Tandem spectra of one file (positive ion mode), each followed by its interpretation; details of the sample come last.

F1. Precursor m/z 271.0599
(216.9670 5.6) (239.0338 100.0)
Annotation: Ion formula probably C15H11O5+. (p = 0.61).
Possible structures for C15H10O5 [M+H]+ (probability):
  Rubilactone, COC(=O)c1c(O)c2ccccc2c2oc(=O)ccc12 (12%)
  not listed (88%)

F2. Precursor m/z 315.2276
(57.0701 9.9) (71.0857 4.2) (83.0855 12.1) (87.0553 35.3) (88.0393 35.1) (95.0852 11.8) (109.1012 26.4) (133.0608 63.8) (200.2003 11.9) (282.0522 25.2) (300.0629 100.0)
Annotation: Ion formula C16H31N2O4+; adduct and structure open. (p = 1.00).
Peak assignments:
  57.0701: C4H9+
  71.0857: C5H11+
  83.0855: C6H11+
  87.0553: C3H7N2O+
  88.0393: C3H6NO2+
  95.0852: C7H11+
  109.1012: C8H13+
  133.0608: C4H9N2O3+
  200.2003: C12H26NO+

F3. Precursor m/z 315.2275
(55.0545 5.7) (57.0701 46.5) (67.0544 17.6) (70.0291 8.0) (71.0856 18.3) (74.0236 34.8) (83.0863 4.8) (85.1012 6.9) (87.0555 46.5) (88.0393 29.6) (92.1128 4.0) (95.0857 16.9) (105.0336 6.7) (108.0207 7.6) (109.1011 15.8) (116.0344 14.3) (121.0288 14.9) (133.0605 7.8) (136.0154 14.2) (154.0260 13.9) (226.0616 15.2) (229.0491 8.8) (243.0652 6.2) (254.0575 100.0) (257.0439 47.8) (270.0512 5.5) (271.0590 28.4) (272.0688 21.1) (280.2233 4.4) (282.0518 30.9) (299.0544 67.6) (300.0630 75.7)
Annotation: Ion formula C16H31N2O4+; adduct and structure open. Some main peaks are unassigned, so the spectrum may be mixed.

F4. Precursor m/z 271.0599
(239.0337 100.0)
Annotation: Ion formula C15H11O5+; adduct and structure open. A better scan would help confirm this. (p = 0.98).

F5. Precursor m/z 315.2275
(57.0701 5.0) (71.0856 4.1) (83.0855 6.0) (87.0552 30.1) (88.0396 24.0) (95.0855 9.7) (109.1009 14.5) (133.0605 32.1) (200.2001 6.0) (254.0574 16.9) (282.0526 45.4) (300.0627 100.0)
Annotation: Ion formula C16H31N2O4+; adduct and structure open.

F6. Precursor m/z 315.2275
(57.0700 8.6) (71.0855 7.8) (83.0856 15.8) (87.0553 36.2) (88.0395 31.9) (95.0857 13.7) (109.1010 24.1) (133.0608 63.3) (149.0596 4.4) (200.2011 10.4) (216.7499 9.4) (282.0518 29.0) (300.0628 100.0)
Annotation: Ion formula C16H31N2O4+; adduct and structure open. Likely class: Carboxylic acids and derivatives. (p = 1.00).
Peak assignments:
  57.0700: C4H9+
  71.0855: C5H11+
  83.0856: C6H11+
  87.0553: C3H7N2O+
  88.0395: C3H6NO2+
  95.0857: C7H11+
  109.1010: C8H13+
  133.0608: C4H9N2O3+
  149.0596: C9H9O2+
  200.2011: C12H26NO+

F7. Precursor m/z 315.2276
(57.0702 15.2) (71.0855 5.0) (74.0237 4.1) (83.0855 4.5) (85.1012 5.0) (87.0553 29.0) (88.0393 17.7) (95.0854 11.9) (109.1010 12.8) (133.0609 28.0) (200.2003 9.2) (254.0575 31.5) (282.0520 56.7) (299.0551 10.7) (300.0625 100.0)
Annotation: Ion formula C16H31N2O4+; adduct and structure open. Some main peaks are unassigned, so the spectrum may be mixed.

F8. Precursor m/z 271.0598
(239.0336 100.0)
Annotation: Ion formula probably C15H11O5+. (p = 0.59).
Possible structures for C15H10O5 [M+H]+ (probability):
  Rubilactone, COC(=O)c1c(O)c2ccccc2c2oc(=O)ccc12 (15%)
  not listed (85%)

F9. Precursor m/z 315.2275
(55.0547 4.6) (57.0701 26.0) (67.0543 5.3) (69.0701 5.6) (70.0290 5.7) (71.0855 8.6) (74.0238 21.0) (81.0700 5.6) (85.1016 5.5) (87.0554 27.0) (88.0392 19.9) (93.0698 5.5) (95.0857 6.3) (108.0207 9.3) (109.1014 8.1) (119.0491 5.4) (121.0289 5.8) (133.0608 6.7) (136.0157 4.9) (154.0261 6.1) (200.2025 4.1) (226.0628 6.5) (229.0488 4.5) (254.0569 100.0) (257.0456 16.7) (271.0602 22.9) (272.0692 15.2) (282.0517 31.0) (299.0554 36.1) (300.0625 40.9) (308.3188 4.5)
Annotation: Ion formula C16H31N2O4+; adduct and structure open. Some main peaks are unassigned, so the spectrum may be mixed.

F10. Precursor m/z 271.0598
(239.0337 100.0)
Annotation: Ion formula C15H11O5+; adduct and structure open. A better scan would help confirm this. (p = 0.98).

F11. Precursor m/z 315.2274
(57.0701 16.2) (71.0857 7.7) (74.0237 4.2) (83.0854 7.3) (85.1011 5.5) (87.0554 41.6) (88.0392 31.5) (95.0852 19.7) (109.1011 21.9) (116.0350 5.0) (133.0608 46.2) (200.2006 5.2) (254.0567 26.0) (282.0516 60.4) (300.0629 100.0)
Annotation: Ion formula C16H31N2O4+; adduct and structure open.

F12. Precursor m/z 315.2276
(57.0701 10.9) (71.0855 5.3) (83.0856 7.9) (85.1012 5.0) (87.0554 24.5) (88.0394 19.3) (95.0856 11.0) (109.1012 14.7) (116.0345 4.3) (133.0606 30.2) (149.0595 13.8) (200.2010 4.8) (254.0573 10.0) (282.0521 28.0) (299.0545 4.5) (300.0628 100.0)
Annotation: Ion formula C16H31N2O4+; adduct and structure open.

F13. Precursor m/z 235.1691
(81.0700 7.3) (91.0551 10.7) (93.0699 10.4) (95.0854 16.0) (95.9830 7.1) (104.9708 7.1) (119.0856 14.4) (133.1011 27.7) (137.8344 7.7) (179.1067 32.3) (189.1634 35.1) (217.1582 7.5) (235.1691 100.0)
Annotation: Ion C15H23O2+, likely [M+H]+ of C15H22O2; structure open. (p = 0.71).
Peak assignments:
  81.0700: C6H9+
  91.0551: C7H7+
  93.0699: C7H9+
  95.0854: C7H11+
  119.0856: C9H11+
  133.1011: C10H13+
  179.1067: C11H15O2+
  189.1634: C14H21+
  217.1582: C15H21O+
  235.1691: C15H23O2+ (precursor)

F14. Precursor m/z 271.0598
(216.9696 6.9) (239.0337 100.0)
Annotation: Ion formula probably C15H11O5+. (p = 0.76).
Possible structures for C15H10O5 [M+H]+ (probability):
  Rubilactone, COC(=O)c1c(O)c2ccccc2c2oc(=O)ccc12 (12%)
  not listed (88%)

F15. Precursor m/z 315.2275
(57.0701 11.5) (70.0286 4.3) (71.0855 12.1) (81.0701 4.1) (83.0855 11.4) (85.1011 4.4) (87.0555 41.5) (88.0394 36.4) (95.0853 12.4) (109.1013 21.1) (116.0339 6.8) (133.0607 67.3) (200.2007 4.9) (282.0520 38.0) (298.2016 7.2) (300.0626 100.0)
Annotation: Ion formula C16H31N2O4+; adduct and structure open. Likely class: Carboxylic acids and derivatives. (p = 1.00).
Peak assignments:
  57.0701: C4H9+
  70.0286: C3H4NO+
  71.0855: C5H11+
  81.0701: C6H9+
  83.0855: C6H11+
  85.1011: C6H13+
  87.0555: C3H7N2O+
  88.0394: C3H6NO2+
  95.0853: C7H11+
  109.1013: C8H13+
  116.0339: C4H6NO3+
  133.0607: C4H9N2O3+
  200.2007: C12H26NO+
  298.2016: C16H28NO4+

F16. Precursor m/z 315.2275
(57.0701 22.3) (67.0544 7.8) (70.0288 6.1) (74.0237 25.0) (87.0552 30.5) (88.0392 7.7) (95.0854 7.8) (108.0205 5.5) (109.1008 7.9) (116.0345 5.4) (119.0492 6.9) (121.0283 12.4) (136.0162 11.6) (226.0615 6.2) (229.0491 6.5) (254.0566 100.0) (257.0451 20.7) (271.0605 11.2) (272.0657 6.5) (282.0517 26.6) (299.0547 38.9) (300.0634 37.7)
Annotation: Ion formula C16H31N2O4+; adduct and structure open. Some main peaks are unassigned, so the spectrum may be mixed.
